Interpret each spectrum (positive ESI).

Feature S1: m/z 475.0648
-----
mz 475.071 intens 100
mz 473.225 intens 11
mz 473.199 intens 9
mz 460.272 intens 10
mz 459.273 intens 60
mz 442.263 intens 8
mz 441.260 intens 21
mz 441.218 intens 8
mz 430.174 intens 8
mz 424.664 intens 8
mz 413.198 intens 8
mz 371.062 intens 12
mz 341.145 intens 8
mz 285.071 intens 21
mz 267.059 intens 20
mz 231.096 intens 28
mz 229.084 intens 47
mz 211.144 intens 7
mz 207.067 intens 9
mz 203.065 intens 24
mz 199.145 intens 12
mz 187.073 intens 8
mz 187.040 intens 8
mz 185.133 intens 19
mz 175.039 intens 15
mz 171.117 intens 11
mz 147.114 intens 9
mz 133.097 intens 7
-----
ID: No annotation. It comes off at 210 s.

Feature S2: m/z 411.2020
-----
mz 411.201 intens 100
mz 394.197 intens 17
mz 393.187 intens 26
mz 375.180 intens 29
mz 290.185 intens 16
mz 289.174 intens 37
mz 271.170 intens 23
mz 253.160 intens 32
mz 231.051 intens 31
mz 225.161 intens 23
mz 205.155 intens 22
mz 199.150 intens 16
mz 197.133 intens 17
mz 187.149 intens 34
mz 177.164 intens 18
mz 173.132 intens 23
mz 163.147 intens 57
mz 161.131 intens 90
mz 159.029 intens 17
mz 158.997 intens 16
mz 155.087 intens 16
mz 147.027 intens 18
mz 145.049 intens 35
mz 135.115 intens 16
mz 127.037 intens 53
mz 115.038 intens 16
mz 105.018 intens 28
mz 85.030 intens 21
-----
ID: Precursor loses 2 H2O to 375.180. Low-mass fragments fit 173.132 C13H17+, 163.147 C12H19+, 161.131 C12H17+, 115.038 C5H7O3+, 105.018 C3H5O4+. It comes off at 218 s.

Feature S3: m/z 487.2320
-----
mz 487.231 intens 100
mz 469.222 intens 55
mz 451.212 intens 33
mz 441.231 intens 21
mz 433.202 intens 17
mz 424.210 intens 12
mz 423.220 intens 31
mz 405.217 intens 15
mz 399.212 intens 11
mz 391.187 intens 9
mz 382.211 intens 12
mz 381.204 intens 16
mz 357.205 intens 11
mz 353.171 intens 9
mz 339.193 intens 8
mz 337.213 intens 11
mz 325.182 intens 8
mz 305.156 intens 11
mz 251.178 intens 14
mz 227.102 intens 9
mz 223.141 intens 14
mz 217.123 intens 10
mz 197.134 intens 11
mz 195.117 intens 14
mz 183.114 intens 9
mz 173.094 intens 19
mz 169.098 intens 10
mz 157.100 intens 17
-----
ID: Ion formula probably C27H35O8+. Estimated probability 0.58. It comes off at 224 s.
Fragment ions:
- 157.100: C12H13+
- 173.094: C12H13O+
- 195.117: C15H15+
- 251.178: C19H23+
- 305.156: C14H25O7+ (C13H10O lost)
- 337.213: C23H29O2+ (C4H6O6 lost)
- 339.193: C22H27O3+ (C5H8O5 lost)
- 353.171: C22H25O4+ (C5H10O4 lost)
- 357.205: C22H29O4+ (C5H6O4 lost)
- 381.204: C24H29O4+ (C3H6O4 lost)
- 382.211: C24H30O4+•
- 391.187: C25H27O4+ (C2H8O4 lost)
- 399.212: C24H31O5+ (C3H4O3 lost)
- 424.210: C22H32O8+•
- 451.212: C27H31O6+ (2 H2O lost)
- 469.222: C27H33O7+ (H2O lost)
- 487.231: C27H35O8+ (precursor)

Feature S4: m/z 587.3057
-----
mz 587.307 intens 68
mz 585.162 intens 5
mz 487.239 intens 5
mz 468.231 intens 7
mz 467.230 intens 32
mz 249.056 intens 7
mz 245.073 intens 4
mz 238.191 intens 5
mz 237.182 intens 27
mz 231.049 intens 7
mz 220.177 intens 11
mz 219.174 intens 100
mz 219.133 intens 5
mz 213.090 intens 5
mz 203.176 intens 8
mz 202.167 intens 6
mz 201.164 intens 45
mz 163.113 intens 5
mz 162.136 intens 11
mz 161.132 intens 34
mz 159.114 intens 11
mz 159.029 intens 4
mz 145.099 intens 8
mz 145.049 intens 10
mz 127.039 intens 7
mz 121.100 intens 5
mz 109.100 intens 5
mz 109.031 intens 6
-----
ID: Ion formula probably C29H47O12+. Estimated probability 0.80. It comes off at 230 s.
Fragment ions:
- 109.100: C8H13+
- 121.100: C9H13+
- 127.039: C6H7O3+
- 145.049: C6H9O4+
- 145.099: C11H13+
- 159.029: C6H7O5+
- 161.132: C12H17+
- 201.164: C15H21+
- 213.090: C14H13O2+
- 219.174: C15H23O+
- 231.049: C9H11O7+
- 237.182: C15H25O2+
- 587.307: C29H47O12+ (precursor)

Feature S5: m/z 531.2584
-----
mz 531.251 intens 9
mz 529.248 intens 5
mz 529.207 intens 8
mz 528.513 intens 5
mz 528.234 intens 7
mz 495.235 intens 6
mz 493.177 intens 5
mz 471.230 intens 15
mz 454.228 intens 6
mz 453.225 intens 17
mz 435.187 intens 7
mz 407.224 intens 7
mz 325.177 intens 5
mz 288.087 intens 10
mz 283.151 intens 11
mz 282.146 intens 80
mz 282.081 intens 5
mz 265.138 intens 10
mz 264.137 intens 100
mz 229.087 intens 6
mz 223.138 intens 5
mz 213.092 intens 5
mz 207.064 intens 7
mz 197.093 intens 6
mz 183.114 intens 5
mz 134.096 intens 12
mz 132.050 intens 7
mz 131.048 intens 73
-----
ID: Ion formula probably C29H39O9+. This scan alone may not settle the call. Estimated probability 0.75. It comes off at 235 s.
Fragment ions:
- 131.048: C9H7O+
- 207.064: C11H11O4+
- 282.146: C15H22O5+•
- 325.177: C21H25O3+
- 453.225: C27H33O6+ (C2H6O3 lost)
- 495.235: C29H35O7+ (2 H2O lost)

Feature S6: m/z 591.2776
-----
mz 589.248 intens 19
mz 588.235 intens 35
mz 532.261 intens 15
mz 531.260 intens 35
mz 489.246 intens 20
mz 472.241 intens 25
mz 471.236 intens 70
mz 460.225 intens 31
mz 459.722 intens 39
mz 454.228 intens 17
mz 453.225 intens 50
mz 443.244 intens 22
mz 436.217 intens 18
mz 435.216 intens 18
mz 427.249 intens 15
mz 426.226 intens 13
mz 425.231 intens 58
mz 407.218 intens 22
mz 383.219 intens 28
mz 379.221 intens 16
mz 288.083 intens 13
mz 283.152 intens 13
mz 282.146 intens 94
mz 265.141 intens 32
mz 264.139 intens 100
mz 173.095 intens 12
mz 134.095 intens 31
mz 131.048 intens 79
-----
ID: Ion formula probably C31H43O11+. Estimated probability 0.63. It comes off at 237 s.
Fragment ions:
- 131.048: C9H7O+
- 173.095: C12H13O+
- 282.146: C15H22O5+•
- 288.083: C12H16O8+•
- 379.221: C25H31O3+
- 383.219: C24H31O4+
- 407.218: C26H31O4+ (C5H12O7 lost)
- 425.231: C26H33O5+ (C5H10O6 lost)
- 453.225: C27H33O6+ (C4H10O5 lost)
- 460.225: C22H36O10+•
- 471.236: C27H35O7+ (C4H8O4 lost)
- 489.246: C27H37O8+ (C4H6O3 lost)

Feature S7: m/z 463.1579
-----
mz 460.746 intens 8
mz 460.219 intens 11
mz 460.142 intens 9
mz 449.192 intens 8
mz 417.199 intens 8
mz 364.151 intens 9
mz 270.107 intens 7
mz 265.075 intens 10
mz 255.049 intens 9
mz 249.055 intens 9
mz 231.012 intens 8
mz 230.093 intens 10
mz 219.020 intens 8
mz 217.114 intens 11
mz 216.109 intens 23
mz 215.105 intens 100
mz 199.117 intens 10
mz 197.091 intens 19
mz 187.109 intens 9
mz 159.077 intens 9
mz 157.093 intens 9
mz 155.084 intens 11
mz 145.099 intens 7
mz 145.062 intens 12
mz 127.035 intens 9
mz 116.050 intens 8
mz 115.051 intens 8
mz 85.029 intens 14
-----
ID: Ion formula probably C23H27O10+. This scan alone may not settle the call. Estimated probability 0.79. It comes off at 240 s.
Fragment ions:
- 85.029: C4H5O2+
- 155.084: C12H11+
- 215.105: C14H15O2+
- 230.093: C14H14O3+•
- 231.012: C8H7O8+
- 255.049: C11H11O7+

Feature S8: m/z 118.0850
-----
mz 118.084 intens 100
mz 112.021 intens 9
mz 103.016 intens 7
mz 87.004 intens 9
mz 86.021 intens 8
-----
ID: Ion formula probably C5H12NO2+. This scan alone may not settle the call. It comes off at 240 s.

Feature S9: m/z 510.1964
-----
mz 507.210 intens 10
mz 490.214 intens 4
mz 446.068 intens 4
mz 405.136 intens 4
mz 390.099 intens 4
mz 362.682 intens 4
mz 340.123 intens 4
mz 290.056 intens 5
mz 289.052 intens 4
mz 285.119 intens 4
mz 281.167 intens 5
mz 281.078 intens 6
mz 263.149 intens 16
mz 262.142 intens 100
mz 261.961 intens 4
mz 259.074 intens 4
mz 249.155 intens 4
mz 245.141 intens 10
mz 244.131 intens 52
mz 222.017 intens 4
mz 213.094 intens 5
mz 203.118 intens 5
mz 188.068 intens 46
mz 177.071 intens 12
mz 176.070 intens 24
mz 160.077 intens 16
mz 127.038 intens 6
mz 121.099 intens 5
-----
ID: Ion formula probably C24H32NO11+. Estimated probability 0.53. It comes off at 241 s.
Fragment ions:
- 127.038: C6H7O3+
- 176.070: C10H10NO2+
- 188.068: C11H10NO2+
- 213.094: C7H17O7+
- 244.131: C15H18NO2+
- 245.141: C15H19NO2+•
- 259.074: C18H11O2+
- 262.142: C15H20NO3+
- 263.149: C12H23O6+

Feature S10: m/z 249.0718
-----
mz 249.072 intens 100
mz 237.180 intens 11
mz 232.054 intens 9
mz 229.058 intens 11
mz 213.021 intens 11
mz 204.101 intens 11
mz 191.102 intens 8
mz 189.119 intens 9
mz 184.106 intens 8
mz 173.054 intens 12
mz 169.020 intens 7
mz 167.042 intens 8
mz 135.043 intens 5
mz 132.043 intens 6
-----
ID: The ion is C11H14NaO5+. This ion alone may not settle the call. It comes off at 247 s.

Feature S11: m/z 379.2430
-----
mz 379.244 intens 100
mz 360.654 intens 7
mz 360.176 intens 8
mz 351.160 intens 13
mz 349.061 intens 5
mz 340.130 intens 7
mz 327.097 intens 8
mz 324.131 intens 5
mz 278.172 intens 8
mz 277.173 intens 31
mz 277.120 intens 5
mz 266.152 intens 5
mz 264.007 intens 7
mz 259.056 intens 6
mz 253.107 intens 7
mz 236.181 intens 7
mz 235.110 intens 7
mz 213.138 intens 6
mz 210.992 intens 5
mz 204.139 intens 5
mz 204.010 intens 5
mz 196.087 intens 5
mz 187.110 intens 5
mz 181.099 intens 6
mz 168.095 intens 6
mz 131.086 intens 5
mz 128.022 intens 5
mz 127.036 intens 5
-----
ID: Ion formula probably C20H36NaO5+. This scan alone may not settle the call. It comes off at 249 s.

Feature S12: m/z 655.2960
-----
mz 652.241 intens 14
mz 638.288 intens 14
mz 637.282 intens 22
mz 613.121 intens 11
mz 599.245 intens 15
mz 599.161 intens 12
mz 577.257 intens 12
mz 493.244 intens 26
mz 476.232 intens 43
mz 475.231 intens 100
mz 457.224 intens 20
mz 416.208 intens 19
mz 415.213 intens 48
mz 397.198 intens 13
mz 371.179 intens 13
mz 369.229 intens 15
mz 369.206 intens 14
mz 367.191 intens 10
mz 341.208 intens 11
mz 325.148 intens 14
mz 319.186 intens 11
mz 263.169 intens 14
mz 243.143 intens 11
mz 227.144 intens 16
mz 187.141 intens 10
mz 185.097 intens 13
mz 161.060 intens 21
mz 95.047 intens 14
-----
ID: Ion formula probably C32H47O14+. This scan alone may not settle the call. Estimated probability 0.72. It comes off at 251 s.
Fragment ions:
- 319.186: C19H27O4+
- 325.148: C13H25O9+
- 341.208: C22H29O3+
- 367.191: C16H31O9+
- 369.206: C23H29O4+
- 397.198: C24H29O5+
- 415.213: C17H35O11+
- 457.224: C19H37O12+ (C13H10O2 lost)
- 475.231: C26H35O8+ (C6H12O6 lost)
- 577.257: C30H41O11+ (C2H6O3 lost)
- 637.282: C32H45O13+ (H2O lost)
- 638.288: C32H46O13+•

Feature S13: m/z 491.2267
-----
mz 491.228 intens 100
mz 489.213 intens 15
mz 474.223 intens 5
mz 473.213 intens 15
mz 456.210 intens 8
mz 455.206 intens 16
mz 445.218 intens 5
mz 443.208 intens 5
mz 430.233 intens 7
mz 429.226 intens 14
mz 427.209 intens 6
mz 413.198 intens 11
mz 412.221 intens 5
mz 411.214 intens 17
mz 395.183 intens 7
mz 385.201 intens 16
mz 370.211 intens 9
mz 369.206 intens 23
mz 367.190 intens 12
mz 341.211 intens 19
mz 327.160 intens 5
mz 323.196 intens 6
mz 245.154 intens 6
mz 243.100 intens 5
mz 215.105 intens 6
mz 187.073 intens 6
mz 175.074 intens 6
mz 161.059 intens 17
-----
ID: Ion formula probably C26H35O9+. Estimated probability 0.65. It comes off at 262 s.
Fragment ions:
- 161.059: C10H9O2+
- 175.074: C11H11O2+
- 187.073: C12H11O2+
- 215.105: C14H15O2+
- 243.100: C15H15O3+
- 341.211: C22H29O3+ (C4H6O6 lost)
- 367.190: C23H27O4+ (C3H8O5 lost)
- 369.206: C23H29O4+ (C3H6O5 lost)
- 385.201: C23H29O5+ (C3H6O4 lost)
- 395.183: C24H27O5+ (C2H8O4 lost)
- 411.214: C25H31O5+ (CH4O4 lost)
- 412.221: C25H32O5+•
- 427.209: C25H31O6+ (CH2O2 + H2O lost)
- 429.226: C25H33O6+ (CH2O3 lost)
- 430.233: C25H34O6+•
- 445.218: C25H33O7+ (CH2O2 lost)
- 455.206: C26H31O7+ (2 H2O lost)
- 473.213: C26H33O8+ (H2O lost)
- 474.223: C26H34O8+•
- 491.228: C26H35O9+ (precursor)

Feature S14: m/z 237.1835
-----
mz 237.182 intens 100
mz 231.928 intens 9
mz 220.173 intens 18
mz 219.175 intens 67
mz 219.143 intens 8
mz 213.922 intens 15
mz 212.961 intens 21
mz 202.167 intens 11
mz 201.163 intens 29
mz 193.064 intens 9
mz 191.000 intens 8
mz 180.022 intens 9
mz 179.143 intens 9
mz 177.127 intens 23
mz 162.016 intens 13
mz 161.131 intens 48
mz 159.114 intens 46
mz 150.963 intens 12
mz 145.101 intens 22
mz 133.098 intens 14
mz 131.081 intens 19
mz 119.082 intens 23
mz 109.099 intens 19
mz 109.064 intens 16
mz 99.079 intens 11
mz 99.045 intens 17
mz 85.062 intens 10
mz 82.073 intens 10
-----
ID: The ion is C15H25O2+. It comes off at 264 s.

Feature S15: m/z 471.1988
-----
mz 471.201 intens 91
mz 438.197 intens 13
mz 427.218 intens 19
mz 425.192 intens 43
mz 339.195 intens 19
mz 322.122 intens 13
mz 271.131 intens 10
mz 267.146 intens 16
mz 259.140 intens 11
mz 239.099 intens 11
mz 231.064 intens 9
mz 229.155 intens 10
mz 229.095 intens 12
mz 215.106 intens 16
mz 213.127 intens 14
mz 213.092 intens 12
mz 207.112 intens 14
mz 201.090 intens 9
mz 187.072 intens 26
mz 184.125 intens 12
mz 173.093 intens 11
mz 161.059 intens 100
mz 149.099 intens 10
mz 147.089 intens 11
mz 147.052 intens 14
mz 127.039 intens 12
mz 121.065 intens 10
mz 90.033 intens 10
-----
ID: [M+H]+ of C26H30O8; best candidate, uncertain: Limonin, CC1(C)OC2CC(=O)OCC23C1CC(=O)C1(C)C3CCC2(C)C(c3ccoc3)OC(=O)C3OC321. This scan alone may not settle the call. Estimated probability 0.53. It comes off at 265 s.
Ranked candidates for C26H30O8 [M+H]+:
- 0.53 Limonin, CC1(C)OC2CC(=O)OCC23C1CC(=O)C1(C)C3CCC2(C)C(c3ccoc3)OC(=O)C3OC321
- 0.09 CC1(C)OC2CC(=O)OCC23C1CC(=O)C1(C)C3CCC2(C)C(c3ccco3)OC(=O)C3OC321
- 0.04 CC1(C)OC(=O)C=CC2(C)C1CC(O)C1(C)C2C(=O)CC2(C)C(c3ccoc3)OC(=O)C3OC321
- 0.04 CC1(O)CC2CC(=O)OCC23C1CC(=O)C1(C)C3CCC2(C)C(c3ccoc3)OC(=O)C3OC321
- 0.04 CC1(C)OC2CC(=O)OCC23C1C(=O)CC1(C)C3CCC2(C)C(c3ccoc3)OC(=O)C3OC321
- 0.26 other
Fragment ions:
- 127.039: C6H7O3+
- 161.059: C10H9O2+
- 201.090: C13H13O2+
- 213.127: C15H17O+
- 215.106: C14H15O2+
- 231.064: C13H11O4+
- 271.131: C17H19O3+
- 339.195: C22H27O3+ (C4H4O5 lost)
- 425.192: C25H29O6+ (CH2O2 lost)
- 471.201: C26H31O8+ (precursor)

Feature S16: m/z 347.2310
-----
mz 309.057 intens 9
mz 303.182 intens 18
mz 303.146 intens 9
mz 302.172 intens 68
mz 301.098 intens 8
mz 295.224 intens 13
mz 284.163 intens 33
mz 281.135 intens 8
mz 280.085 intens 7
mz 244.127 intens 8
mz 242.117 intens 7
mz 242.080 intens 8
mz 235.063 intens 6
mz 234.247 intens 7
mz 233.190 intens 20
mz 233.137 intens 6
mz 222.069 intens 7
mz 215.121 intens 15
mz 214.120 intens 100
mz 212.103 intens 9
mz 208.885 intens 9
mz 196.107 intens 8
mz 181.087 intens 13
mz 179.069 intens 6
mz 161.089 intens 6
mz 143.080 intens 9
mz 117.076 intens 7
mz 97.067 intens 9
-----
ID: Ion formula probably C20H31N2O3+. Estimated probability 0.65. It comes off at 270 s.
Fragment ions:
- 143.080: C6H11N2O2+
- 179.069: C10H11O3+ (C10H20N2 lost)
- 181.087: C13H11N+•
- 214.120: C14H16NO+ (C6H15NO2 lost)
- 233.190: C16H25O+ (C4H6N2O2 lost)
- 284.163: C18H22NO2+ (C2H9NO lost)
- 302.172: C18H24NO3+ (C2H7N lost)
- 303.182: C18H25NO3+•

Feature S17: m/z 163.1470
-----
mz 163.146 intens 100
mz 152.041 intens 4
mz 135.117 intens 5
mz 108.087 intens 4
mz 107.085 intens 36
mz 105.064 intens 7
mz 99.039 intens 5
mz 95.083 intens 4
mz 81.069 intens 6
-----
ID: The ion is C12H19+. This scan alone may not settle the call. Estimated probability 0.93. It comes off at 275 s.
Ranked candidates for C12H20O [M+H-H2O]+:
- 0.11 2-ethenyl-1,3,3-trimethylbicyclo[2.2.1]heptan-2-ol, C=CC1(O)C2(C)CCC(C2)C1(C)C
- 0.06 3,5-dimethyladamantan-1-ol, CC12CC3CC(C)(C1)CC(O)(C3)C2
- 0.03 1,3-dimethyladamantan-2-ol, CC12CC3CC(C1)CC(C)(C3)C2O
- 0.80 other
Fragment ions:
- 81.069: C6H9+ (C6H10 lost)
- 107.085: C8H11+ (C4H8 lost)
- 163.146: C12H19+ (precursor)

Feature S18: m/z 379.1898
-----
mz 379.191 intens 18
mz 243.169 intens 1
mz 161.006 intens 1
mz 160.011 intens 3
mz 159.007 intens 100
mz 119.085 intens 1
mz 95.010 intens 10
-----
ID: Formula candidates: C19H32NaO4S+ (score 0.20, explains 100%). It comes off at 282 s.

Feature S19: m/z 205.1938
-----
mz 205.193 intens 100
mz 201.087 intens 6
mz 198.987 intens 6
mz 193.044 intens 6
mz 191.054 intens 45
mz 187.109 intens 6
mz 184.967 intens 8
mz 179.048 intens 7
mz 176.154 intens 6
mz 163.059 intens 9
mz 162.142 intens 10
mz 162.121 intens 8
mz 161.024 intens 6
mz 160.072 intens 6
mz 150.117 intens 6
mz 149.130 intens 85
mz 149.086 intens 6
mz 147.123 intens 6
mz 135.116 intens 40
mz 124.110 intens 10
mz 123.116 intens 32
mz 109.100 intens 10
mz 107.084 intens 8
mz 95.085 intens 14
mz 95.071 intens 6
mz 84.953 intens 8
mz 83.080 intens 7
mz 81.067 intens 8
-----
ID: The ion is C15H25+. It comes off at 284 s.

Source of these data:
Organism: Citrus sinensis
Acquired on: maXis 4G
Preparation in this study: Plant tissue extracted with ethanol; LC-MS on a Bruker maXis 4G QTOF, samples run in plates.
Health: Sick
Hlb disease rating: 3
Strain: Parson Brown
Material: Roots
Genotype: rootstock: Sour Orange
Project: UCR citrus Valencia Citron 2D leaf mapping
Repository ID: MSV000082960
